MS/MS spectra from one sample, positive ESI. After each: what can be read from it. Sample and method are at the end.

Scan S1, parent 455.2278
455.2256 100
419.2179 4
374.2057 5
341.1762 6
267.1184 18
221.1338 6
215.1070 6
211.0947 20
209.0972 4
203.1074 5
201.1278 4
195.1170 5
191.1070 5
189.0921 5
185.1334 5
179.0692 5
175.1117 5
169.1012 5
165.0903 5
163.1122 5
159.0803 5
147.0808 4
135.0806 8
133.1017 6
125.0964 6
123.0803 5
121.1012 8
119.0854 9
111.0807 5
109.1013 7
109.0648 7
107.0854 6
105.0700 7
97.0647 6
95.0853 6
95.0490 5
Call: By mass alone: 169.1012 C13H13+, 163.1122 C11H15O+, 135.0806 C9H11O+, 133.1017 C10H13+, 125.0964 C8H13O+, 123.0803 C8H11O+, 121.1012 C9H13+, 119.0854 C9H11+, 111.0807 C7H11O+, 109.1013 C8H13+, 109.0648 C7H9O+, 107.0854 C8H11+, 105.0700 C8H9+, 97.0647 C6H9O+, 95.0853 C7H11+, 95.0490 C6H7O+. Formula: undetermined. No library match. Elutes at 5.0 min.

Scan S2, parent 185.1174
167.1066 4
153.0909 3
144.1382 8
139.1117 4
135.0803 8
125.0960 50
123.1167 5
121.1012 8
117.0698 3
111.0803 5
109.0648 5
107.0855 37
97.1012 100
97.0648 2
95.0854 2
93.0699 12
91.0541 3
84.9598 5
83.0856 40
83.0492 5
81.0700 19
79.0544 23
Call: [M+H-H2O]+ of C10H18O4; best candidate, uncertain: COC(=O)CCCCCCCC(=O)O. Estimated probability 0.60. Elutes at 4.7 min.
Fragment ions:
  79.0544 C6H7+
  81.0700 C6H9+
  83.0492 C5H7O+
  83.0856 C6H11+
  93.0699 C7H9+
  97.1012 C7H13+
  107.0855 C8H11+
  109.0648 C7H9O+
  111.0803 C7H11O+
  121.1012 C9H13+
  123.1167 C9H15+
  125.0960 C8H13O+
  135.0803 C9H11O+
Possible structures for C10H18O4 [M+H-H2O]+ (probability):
  COC(=O)CCCCCCCC(=O)O: 0.60
  Sebacic acid, O=C(O)CCCCCCCCC(=O)O: 0.06
  not listed: 0.34

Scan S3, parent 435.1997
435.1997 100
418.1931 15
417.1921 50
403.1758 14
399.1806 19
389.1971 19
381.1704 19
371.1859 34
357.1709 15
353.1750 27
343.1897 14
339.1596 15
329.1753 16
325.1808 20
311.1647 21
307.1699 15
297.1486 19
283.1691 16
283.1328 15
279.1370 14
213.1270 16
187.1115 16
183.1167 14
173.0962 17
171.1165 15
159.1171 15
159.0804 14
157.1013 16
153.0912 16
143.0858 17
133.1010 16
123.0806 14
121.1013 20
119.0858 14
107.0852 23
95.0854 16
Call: Tentative composition C23H31O8+. This scan alone may not settle the call. Estimated probability 0.82. Elutes at 4.7 min.
Fragment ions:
  95.0854 C7H11+
  107.0852 C8H11+
  119.0858 C9H11+
  121.1013 C9H13+
  123.0806 C8H11O+
  133.1010 C10H13+
  143.0858 C11H11+
  153.0912 C9H13O2+
  157.1013 C12H13+
  159.0804 C11H11O+
  159.1171 C12H15+
  171.1165 C13H15+
  173.0962 C12H13O+
  183.1167 C14H15+
  187.1115 C13H15O+
  213.1270 C15H17O+
  283.1328 C18H19O3+
  283.1691 C19H23O2+
  297.1486 C19H21O3+
  307.1699 C21H23O2+
  311.1647 C20H23O3+
  325.1808 C21H25O3+
  329.1753 C20H25O4+
  339.1596 C21H23O4+
  343.1897 C21H27O4+
  353.1750 C22H25O4+
  357.1709 C21H25O5+
  371.1859 C22H27O5+
  381.1704 C23H25O5+
  389.1971 C22H29O6+
  399.1806 C23H27O6+
  403.1758 C22H27O7+
  417.1921 C23H29O7+
  435.1997 precursor

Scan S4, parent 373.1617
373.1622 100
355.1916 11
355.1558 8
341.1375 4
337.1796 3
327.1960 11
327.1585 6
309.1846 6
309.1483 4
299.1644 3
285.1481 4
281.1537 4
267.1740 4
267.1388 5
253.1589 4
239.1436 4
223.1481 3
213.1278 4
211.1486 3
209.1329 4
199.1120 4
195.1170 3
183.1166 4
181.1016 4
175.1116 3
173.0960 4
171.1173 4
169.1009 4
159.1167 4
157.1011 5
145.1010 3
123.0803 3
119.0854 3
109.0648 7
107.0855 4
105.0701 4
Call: Tentative composition C19H26NaO6+. Estimated probability 0.74. Elutes at 5.0 min.
Fragment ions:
  105.0701 C8H9+
  107.0855 C8H11+
  109.0648 C7H9O+
  119.0854 C9H11+
  123.0803 C8H11O+
  145.1010 C11H13+
  157.1011 C12H13+
  159.1167 C12H15+
  169.1009 C13H13+
  171.1173 C13H15+
  173.0960 C12H13O+
  175.1116 C12H15O+
  181.1016 C14H13+
  183.1166 C14H15+
  195.1170 C15H15+
  199.1120 C14H15O+
  209.1329 C16H17+
  211.1486 C16H19+
  213.1278 C15H17O+
  223.1481 C17H19+
  239.1436 C17H19O+
  253.1589 C18H21O+
  267.1388 C18H19O2+
  281.1537 C19H21O2+
  285.1481 C18H21O3+
  299.1644 C19H23O3+
  373.1622 precursor

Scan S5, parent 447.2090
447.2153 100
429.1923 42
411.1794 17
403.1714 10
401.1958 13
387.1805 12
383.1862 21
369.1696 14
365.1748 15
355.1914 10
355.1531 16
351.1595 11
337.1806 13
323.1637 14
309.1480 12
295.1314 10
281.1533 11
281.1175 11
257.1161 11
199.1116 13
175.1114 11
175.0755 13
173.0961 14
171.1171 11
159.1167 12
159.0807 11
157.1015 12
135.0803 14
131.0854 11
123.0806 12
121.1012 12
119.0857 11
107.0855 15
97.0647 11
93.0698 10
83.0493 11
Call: By mass alone: 171.1171 C13H15+, 159.1167 C12H15+, 157.1015 C12H13+, 135.0803 C9H11O+, 131.0854 C10H11+, 123.0806 C8H11O+, 121.1012 C9H13+, 119.0857 C9H11+, 107.0855 C8H11+, 97.0647 C6H9O+, 93.0698 C7H9+, 83.0493 C5H7O+. Formula: undetermined. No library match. Elutes at 4.5 min.

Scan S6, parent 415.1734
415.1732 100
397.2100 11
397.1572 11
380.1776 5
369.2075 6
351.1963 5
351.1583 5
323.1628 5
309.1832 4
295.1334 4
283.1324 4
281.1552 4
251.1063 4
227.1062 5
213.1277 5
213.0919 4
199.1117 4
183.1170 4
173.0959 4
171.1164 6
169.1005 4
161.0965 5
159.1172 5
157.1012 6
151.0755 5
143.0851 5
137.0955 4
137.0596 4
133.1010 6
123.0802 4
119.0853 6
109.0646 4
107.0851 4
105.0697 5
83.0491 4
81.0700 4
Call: Tentative composition C21H28NaO7+. This ion alone may not settle the call. Estimated probability 0.67. Elutes at 4.7 min.
Fragment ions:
  81.0700 C6H9+
  83.0491 C5H7O+
  105.0697 C8H9+
  107.0851 C8H11+
  109.0646 C7H9O+
  119.0853 C9H11+
  123.0802 C8H11O+
  133.1010 C10H13+
  137.0596 C8H9O2+
  137.0955 C9H13O+
  143.0851 C11H11+
  151.0755 C9H11O2+
  157.1012 C12H13+
  159.1172 C12H15+
  161.0965 C11H13O+
  169.1005 C13H13+
  171.1164 C13H15+
  173.0959 C12H13O+
  183.1170 C14H15+
  199.1117 C14H15O+
  213.0919 C14H13O2+
  213.1277 C15H17O+
  227.1062 C15H15O2+
  283.1324 C18H19O3+
  295.1334 C19H19O3+
  309.1832 C19H26NaO2+
  323.1628 C19H24NaO3+
  415.1732 precursor

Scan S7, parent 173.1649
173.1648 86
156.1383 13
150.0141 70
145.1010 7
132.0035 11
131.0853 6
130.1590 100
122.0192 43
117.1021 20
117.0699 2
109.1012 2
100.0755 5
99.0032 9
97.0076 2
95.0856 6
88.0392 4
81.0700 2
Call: [M+H]+ of C9H20N2O; best candidate, uncertain: 1,1-dibutylurea, CCCCN(CCCC)C(N)=O. Estimated probability 0.52. Elutes at 4.8 min.
Fragment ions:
  95.0856 C7H11+
  100.0755 C5H10NO+
  117.1021 C5H13N2O+
  130.1590 C8H20N+
  156.1383 C9H18NO+
  173.1648 precursor
Possible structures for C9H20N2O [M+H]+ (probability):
  1,1-dibutylurea, CCCCN(CCCC)C(N)=O: 0.52
  not listed: 0.48

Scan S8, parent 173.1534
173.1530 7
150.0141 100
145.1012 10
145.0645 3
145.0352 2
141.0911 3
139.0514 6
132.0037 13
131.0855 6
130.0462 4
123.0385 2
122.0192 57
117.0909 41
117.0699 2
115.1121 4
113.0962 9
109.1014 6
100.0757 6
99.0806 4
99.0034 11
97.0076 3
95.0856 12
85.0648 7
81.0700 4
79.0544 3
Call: Likely formula C10H20O2 ([M+H]+, ion C10H21O2+). Much of the strong signal is not assigned to this ion. Elutes at 4.7 min.

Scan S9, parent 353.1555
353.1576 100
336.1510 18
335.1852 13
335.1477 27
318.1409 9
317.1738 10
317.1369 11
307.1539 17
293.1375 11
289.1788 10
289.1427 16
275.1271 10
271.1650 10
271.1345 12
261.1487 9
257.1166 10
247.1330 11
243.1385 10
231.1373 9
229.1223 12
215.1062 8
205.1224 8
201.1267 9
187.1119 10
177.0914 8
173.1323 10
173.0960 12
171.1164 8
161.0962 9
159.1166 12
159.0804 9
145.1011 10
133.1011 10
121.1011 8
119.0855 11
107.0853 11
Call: By mass alone: 173.1323 C13H17+, 171.1164 C13H15+, 159.1166 C12H15+, 145.1011 C11H13+, 133.1011 C10H13+, 121.1011 C9H13+, 119.0855 C9H11+, 107.0853 C8H11+. Formula: undetermined. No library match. Elutes at 4.6 min.

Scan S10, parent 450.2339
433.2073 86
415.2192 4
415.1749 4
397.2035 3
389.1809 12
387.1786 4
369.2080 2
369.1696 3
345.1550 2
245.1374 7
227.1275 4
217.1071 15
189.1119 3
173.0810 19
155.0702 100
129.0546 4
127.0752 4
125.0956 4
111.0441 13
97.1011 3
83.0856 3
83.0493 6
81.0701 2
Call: [M+NH4]+ of C20H32O10; a weak lead is 1,4,7,14,17,20-hexaoxacyclohexacosane-8,13,21,26-tetrone, O=C1CCCCC(=O)OCCOCCOC(=O)CCCCC(=O)OCCOCCO1 or something close to it. Estimated probability 0.51. Elutes at 4.9 min.
Fragment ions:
  83.0493 C5H7O+
  111.0441 C6H7O2+
  129.0546 C6H9O3+
  155.0702 C8H11O3+
  173.0810 C8H13O4+
  217.1071 C10H17O5+
  227.1275 C12H19O4+
  245.1374 C12H21O5+
  389.1809 C18H29O9+
  433.2073 C20H33O10+
Possible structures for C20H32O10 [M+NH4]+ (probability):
  1,4,7,14,17,20-hexaoxacyclohexacosane-8,13,21,26-tetrone, O=C1CCCCC(=O)OCCOCCOC(=O)CCCCC(=O)OCCOCCO1: 0.33
  not listed: 0.67

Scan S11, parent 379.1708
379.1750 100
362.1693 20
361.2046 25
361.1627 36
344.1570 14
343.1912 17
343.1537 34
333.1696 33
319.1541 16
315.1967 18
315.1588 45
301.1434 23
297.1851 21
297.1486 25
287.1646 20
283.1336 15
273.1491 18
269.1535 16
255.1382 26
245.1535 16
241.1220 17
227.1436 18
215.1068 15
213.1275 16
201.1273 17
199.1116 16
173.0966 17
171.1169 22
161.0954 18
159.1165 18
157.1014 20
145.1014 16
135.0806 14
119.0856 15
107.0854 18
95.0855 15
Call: Reads as calcium adduct ion (CaC15H33NO5S+). Estimated probability 0.60. Elutes at 4.9 min.

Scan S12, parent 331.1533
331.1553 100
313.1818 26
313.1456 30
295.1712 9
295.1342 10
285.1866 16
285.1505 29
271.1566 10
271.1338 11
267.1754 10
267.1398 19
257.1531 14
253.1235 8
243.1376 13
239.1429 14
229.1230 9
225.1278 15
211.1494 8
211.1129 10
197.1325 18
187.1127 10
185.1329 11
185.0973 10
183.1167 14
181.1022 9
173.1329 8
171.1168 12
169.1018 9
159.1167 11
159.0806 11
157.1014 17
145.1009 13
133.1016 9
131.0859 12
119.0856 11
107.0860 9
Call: Composition C19H23O5+; not identified further. Estimated probability 1.00. Elutes at 4.5 min.
Fragment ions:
  107.0860 C8H11+
  119.0856 C9H11+
  131.0859 C10H11+
  133.1016 C10H13+
  145.1009 C11H13+
  157.1014 C12H13+
  159.0806 C11H11O+
  159.1167 C12H15+
  169.1018 C13H13+
  171.1168 C13H15+
  173.1329 C13H17+
  183.1167 C14H15+
  185.1329 C14H17+
  187.1127 C13H15O+
  197.1325 C15H17+
  225.1278 C16H17O+
  229.1230 C15H17O2+
  239.1429 C17H19O+
  243.1376 C16H19O2+
  257.1531 C17H21O2+
  271.1338 C17H19O3+
  331.1553 precursor

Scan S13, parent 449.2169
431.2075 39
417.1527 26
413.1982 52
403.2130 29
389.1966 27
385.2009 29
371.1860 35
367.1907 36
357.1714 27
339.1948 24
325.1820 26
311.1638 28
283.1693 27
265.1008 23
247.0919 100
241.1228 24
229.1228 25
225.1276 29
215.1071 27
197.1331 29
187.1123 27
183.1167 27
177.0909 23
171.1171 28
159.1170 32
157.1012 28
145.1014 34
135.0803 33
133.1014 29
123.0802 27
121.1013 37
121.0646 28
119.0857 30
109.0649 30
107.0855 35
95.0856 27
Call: Composition C24H33O8+; not identified further. Estimated probability 0.96. Elutes at 4.7 min.
Fragment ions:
  95.0856 C7H11+
  107.0855 C8H11+
  109.0649 C7H9O+
  119.0857 C9H11+
  121.0646 C8H9O+
  121.1013 C9H13+
  123.0802 C8H11O+
  133.1014 C10H13+
  135.0803 C9H11O+
  145.1014 C11H13+
  157.1012 C12H13+
  159.1170 C12H15+
  171.1171 C13H15+
  177.0909 C11H13O2+
  183.1167 C14H15+
  187.1123 C13H15O+
  197.1331 C15H17+
  215.1071 C14H15O2+
  225.1276 C16H17O+
  229.1228 C15H17O2+
  241.1228 C16H17O2+
  283.1693 C19H23O2+
  311.1638 C20H23O3+
  339.1948 C22H27O3+
  367.1907 C23H27O4+
  371.1860 C22H27O5+
  385.2009 C23H29O5+
  389.1966 C22H29O6+
  403.2130 C23H31O6+
  431.2075 C24H31O7+

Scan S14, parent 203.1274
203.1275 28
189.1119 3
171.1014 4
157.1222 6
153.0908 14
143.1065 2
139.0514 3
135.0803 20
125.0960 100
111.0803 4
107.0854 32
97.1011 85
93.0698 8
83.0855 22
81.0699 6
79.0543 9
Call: [M+H]+ of C10H18O4; a weak lead is COC(=O)CCCCCCCC(=O)O or something close to it. Estimated probability 0.52. Elutes at 4.7 min.
Fragment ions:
  79.0543 C6H7+
  81.0699 C6H9+
  83.0855 C6H11+
  93.0698 C7H9+
  97.1011 C7H13+
  107.0854 C8H11+
  125.0960 C8H13O+
  135.0803 C9H11O+
  153.0908 C9H13O2+
  157.1222 C9H17O2+
  171.1014 C9H15O3+
  203.1275 precursor
Possible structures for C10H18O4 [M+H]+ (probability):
  COC(=O)CCCCCCCC(=O)O: 0.39
  Sebacic acid, O=C(O)CCCCCCCCC(=O)O: 0.09
  not listed: 0.52

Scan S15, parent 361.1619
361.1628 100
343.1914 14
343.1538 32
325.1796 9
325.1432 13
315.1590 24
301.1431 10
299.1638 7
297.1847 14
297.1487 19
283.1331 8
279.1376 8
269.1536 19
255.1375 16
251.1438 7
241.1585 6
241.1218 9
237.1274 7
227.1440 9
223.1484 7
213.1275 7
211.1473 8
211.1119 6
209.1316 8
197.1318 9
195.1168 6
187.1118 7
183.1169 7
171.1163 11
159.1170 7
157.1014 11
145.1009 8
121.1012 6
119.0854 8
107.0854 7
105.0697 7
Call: By mass alone: 171.1163 C13H15+, 159.1170 C12H15+, 157.1014 C12H13+, 145.1009 C11H13+, 121.1012 C9H13+, 119.0854 C9H11+, 107.0854 C8H11+, 105.0697 C8H9+. Formula: undetermined. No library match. Elutes at 4.8 min.

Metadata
Source given for the study: environmental samples
MS platform: Q Exactive
Preparation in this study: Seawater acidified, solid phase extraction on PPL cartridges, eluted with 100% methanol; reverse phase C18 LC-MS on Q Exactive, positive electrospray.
Extract: solid phase extraction (PPL), methanol
Material: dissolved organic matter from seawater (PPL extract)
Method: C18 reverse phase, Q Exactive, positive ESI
Study: Lab ETNP 2017 and 2018
